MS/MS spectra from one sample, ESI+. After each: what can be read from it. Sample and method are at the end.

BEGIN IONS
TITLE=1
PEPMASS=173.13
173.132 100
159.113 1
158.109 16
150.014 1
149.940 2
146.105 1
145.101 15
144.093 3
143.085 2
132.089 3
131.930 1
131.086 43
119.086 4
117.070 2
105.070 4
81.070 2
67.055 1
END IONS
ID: Formula: undetermined. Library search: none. tR 120 s.

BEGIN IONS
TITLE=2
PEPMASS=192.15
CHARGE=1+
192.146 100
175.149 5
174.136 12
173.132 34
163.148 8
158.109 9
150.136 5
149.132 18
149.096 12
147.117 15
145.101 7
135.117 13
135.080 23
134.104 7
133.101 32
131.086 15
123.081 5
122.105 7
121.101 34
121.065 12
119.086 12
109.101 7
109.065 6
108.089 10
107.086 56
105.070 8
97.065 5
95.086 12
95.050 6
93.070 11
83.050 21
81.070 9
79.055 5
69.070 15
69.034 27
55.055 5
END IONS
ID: By mass alone: 163.148 C12H19+, 149.132 C11H17+, 149.096 C10H13O+, 147.117 C11H15+, 145.101 C11H13+, 135.117 C10H15+, 135.080 C9H11O+, 133.101 C10H13+, 131.086 C10H11+, 123.081 C8H11O+, 121.065 C8H9O+, 119.086 C9H11+, 109.101 C8H13+, 107.086 C8H11+, 105.070 C8H9+, 95.086 C7H11+, 93.070 C7H9+, 81.070 C6H9+, 79.055 C6H7+, 69.070 C5H9+, 55.055 C4H7+. Formula: undetermined. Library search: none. tR 112 s.

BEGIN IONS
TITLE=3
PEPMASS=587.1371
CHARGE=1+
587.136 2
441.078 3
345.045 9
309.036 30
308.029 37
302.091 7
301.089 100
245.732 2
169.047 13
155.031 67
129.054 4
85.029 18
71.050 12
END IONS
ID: By mass alone: 85.029 C4H5O2+, 71.050 C4H7O+. Formula: undetermined. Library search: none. tR 130 s.

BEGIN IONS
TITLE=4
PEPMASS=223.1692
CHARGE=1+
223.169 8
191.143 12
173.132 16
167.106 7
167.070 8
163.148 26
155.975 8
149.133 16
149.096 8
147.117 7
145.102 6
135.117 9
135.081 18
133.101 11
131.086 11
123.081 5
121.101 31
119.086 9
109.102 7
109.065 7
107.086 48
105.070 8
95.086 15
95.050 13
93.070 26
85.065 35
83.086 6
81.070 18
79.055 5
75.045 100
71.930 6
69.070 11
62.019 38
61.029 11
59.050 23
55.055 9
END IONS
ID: By mass alone: 163.148 C12H19+, 149.133 C11H17+, 149.096 C10H13O+, 147.117 C11H15+, 135.117 C10H15+, 135.081 C9H11O+, 133.101 C10H13+, 123.081 C8H11O+, 119.086 C9H11+, 109.102 C8H13+, 109.065 C7H9O+, 107.086 C8H11+, 105.070 C8H9+, 95.086 C7H11+, 95.050 C6H7O+, 93.070 C7H9+, 85.065 C5H9O+, 83.086 C6H11+, 81.070 C6H9+, 79.055 C6H7+, 75.045 C3H7O2+, 69.070 C5H9+, 61.029 C2H5O2+, 59.050 C3H7O+. Formula: undetermined. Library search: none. tR 128 s.

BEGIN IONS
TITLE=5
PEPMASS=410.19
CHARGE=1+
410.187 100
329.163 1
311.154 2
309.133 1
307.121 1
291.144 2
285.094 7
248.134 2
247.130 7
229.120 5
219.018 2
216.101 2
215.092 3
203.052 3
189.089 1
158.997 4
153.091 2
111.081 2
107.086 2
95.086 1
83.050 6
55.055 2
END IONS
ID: By mass alone: 111.081 C7H11O+, 107.086 C8H11+, 95.086 C7H11+, 83.050 C5H7O+, 55.055 C4H7+. Formula: undetermined. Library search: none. tR 112 s.

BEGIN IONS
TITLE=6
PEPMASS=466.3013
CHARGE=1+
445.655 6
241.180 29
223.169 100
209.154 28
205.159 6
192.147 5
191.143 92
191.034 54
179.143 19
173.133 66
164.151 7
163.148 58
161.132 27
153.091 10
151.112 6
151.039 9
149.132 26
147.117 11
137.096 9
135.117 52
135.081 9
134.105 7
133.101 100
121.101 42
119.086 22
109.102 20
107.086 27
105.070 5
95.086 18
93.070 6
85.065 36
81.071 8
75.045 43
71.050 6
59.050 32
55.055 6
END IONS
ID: By mass alone: 173.133 C13H17+, 163.148 C12H19+, 161.132 C12H17+, 151.112 C10H15O+, 149.132 C11H17+, 147.117 C11H15+, 137.096 C9H13O+, 135.117 C10H15+, 135.081 C9H11O+, 133.101 C10H13+, 119.086 C9H11+, 109.102 C8H13+, 107.086 C8H11+, 105.070 C8H9+, 95.086 C7H11+, 93.070 C7H9+, 85.065 C5H9O+, 81.071 C6H9+, 75.045 C3H7O2+, 71.050 C4H7O+, 55.055 C4H7+. Formula: undetermined. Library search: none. tR 128 s.

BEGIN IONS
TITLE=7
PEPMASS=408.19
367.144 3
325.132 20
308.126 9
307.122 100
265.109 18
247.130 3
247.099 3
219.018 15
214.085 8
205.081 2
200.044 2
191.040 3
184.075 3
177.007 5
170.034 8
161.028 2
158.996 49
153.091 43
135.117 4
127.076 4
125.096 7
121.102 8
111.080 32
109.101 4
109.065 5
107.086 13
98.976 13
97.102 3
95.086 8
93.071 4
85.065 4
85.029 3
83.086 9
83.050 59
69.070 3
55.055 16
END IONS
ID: By mass alone: 125.096 C8H13O+, 111.080 C7H11O+, 107.086 C8H11+, 95.086 C7H11+, 83.086 C6H11+, 83.050 C5H7O+. Formula: undetermined. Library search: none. tR 113 s.

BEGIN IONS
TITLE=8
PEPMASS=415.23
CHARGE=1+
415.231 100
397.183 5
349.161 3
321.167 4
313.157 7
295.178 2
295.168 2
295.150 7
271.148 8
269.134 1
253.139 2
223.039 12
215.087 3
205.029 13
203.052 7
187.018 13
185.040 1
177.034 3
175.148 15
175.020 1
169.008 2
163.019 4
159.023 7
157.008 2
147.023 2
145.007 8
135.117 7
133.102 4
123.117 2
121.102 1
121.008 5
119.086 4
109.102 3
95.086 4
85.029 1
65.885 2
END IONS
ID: By mass alone: 135.117 C10H15+, 133.102 C10H13+, 123.117 C9H15+, 119.086 C9H11+, 109.102 C8H13+, 95.086 C7H11+, 85.029 C4H5O2+. Formula: undetermined. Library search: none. tR 111 s.

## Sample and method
Source: Euphorbiaceae
Mass spectrometer: Q-Exactive Plus
Preparation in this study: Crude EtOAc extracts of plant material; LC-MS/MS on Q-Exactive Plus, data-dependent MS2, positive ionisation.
Extract: ethyl acetate
Method: Q-Exactive Plus, ddMS2, positive mode
Material: plant crude extract
Setting: New Caledonia
Title: New Caledonian Euphorbiaceae part2
